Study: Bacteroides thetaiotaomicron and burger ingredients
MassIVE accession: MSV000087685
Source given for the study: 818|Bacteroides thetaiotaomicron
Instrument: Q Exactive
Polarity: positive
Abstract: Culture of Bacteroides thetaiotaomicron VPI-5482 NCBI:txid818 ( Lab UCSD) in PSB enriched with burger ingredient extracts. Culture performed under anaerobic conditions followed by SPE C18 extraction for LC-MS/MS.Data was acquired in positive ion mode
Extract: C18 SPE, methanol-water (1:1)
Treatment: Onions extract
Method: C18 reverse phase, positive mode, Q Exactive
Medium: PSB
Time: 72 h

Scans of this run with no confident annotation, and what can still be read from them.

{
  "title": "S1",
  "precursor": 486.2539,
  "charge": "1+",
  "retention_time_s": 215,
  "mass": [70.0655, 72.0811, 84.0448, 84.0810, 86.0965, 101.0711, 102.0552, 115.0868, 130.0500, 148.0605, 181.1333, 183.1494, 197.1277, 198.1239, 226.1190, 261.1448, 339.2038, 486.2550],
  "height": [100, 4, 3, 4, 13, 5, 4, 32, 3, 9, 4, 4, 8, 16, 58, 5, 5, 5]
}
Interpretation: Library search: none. No formula scored well. Small ions: 148.0605 C5H10NO4+, 115.0868 C5H11N2O+, 86.0965 C5H12N+, 70.0655 C4H8N+. Commonly read as 70.0655 (proline immonium), though other structures fit.

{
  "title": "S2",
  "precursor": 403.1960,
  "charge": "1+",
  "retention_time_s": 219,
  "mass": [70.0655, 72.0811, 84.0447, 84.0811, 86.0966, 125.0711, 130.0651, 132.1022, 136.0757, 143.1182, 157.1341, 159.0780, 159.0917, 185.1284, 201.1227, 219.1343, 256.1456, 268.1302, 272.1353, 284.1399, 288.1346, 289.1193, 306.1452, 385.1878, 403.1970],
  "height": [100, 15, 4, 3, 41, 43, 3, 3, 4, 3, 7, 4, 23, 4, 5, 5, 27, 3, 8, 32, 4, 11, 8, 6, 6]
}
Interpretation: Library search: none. No formula scored well. Small ions: 159.0917 C10H11N2+, 157.1341 C8H17N2O+, 125.0711 C6H9N2O+, 86.0966 C5H12N+, 72.0811 C4H10N+, 70.0655 C4H8N+. Commonly read as 159.0917 (tryptophan immonium), 86.0966 (leucine or isoleucine immonium), 70.0655 (proline immonium), though other structures fit.

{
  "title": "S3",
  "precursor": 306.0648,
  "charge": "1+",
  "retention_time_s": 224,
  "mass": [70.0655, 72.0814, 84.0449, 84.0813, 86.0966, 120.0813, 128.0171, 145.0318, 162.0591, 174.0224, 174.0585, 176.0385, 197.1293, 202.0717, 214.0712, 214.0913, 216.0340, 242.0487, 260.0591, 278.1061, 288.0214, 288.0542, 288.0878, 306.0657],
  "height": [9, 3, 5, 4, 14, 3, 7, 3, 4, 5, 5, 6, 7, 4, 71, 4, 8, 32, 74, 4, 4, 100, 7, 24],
  "assignment": ["C4H8N+", "", "C4H6NO+", "C5H10N+", "C5H12N+", "", "C5H6NOS+", "", "C6H12NO2S+", "C6H8NO3S+", "C7H12NO2S+", "C6H10NO3S+", "", "", "C9H12NO5+", "", "", "C10H12NO4S+", "C10H14NO5S+", "", "", "C11H14NO6S+", "", "precursor"]
}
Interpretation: Ion formula probably C11H16NO7S+.

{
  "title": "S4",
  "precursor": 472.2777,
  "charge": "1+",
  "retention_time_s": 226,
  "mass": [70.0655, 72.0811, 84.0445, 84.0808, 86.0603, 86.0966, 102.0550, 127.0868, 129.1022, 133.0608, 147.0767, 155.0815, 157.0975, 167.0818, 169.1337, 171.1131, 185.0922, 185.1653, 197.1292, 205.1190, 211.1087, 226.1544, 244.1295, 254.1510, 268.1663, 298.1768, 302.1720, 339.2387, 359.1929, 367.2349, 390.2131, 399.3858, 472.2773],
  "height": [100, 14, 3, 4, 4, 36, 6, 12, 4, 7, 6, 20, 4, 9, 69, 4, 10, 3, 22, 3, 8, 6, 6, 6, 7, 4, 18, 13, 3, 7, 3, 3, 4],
  "assignment": ["C4H8N+", "C4H10N+", "", "", "", "C5H12N+", "C4H8NO2+", "C6H11N2O+", "", "C4H9N2O3+", "C5H11N2O3+", "C7H11N2O2+", "C7H13N2O2+", "C8H11N2O2+", "C9H17N2O+", "C8H15N2O2+", "C8H13N2O3+", "", "C10H17N2O2+", "", "C10H15N2O3+", "C11H20N3O2+", "C10H18N3O4+", "C12H20N3O3+", "C13H22N3O3+", "C14H24N3O4+", "C13H24N3O5+", "", "", "C18H31N4O4+", "", "", "precursor"]
}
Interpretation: C21H38N5O7+; most likely C21H37N5O7 as [M+H]+. No structure assigned. This scan alone may not settle the call.

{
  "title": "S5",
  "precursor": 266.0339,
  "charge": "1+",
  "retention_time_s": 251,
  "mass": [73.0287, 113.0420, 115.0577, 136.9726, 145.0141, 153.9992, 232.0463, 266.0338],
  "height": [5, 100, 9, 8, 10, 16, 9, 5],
  "assignment": ["C3H5O2+", "C6H9S+", "C6H11S+", "C3H5O2S2+", "C6H9S2+", "C3H8NO2S2+", "C9H14NO2S2+", "precursor"]
}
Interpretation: Ion formula probably C9H16NO2S3+.

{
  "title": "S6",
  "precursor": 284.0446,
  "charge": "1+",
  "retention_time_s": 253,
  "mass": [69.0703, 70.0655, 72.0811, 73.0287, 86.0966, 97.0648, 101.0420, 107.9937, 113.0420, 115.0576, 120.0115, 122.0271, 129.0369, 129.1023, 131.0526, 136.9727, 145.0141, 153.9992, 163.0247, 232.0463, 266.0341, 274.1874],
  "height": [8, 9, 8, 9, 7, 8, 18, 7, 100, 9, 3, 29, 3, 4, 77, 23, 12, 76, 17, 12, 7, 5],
  "assignment": ["C5H9+", "C4H8N+", "C4H10N+", "C3H5O2+", "C5H12N+", "C6H9O+", "C5H9S+", "C2H6NS2+", "C6H9S+", "C6H11S+", "", "C3H8NO2S+", "", "", "C6H11OS+", "C3H5O2S2+", "C6H9S2+", "C3H8NO2S2+", "C6H11OS2+", "C9H14NO2S2+", "C9H16NO2S3+", ""]
}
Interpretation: C9H18NO3S3+; most likely C9H17NO3S3 as [M+H]+. No structure assigned. Class: Carboxylic acids and derivatives.

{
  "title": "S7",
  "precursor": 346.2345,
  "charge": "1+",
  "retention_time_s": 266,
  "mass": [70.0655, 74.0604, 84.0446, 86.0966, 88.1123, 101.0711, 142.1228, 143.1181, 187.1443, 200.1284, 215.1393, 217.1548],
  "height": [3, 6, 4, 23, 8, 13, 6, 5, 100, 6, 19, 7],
  "assignment": ["", "C3H8NO+", "C4H6NO+", "C5H12N+", "C5H14N+", "C4H9N2O+", "C8H16NO+", "C7H15N2O+", "C9H19N2O2+", "C10H18NO3+", "C10H19N2O3+", "C10H21N2O3+"]
}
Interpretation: [M+H]+ of C16H31N3O5; a weak lead is Thr-Leu-Ile, CCC(C)C(NC(=O)C(CC(C)C)NC(=O)C(N)C(C)O)C(=O)O or something close to it. Class: Polypeptides.
Structure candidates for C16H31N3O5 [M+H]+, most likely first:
  Thr-Ile-Ile, CCC(C)C(NC(=O)C(NC(=O)C(N)C(C)O)C(C)CC)C(=O)O: 0.13
  Thr-Ile-Leu, CCC(C)C(NC(=O)C(N)C(C)O)C(=O)NC(CC(C)C)C(=O)O: 0.07
  Thr-Leu-Ile, CCC(C)C(NC(=O)C(CC(C)C)NC(=O)C(N)C(C)O)C(=O)O: 0.05
  something else: 0.75

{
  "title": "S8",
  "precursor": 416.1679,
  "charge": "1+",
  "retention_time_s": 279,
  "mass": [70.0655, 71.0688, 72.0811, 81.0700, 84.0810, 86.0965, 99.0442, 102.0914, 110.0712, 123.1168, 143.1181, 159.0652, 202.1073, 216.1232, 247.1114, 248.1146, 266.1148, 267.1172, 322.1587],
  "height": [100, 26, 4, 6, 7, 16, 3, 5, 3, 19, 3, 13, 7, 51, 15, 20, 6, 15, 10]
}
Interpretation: C17H27N4O6S+; most likely C17H26N4O6S as [M+H]+. No structure assigned. What was isolated is the M+1 isotope of that ion.
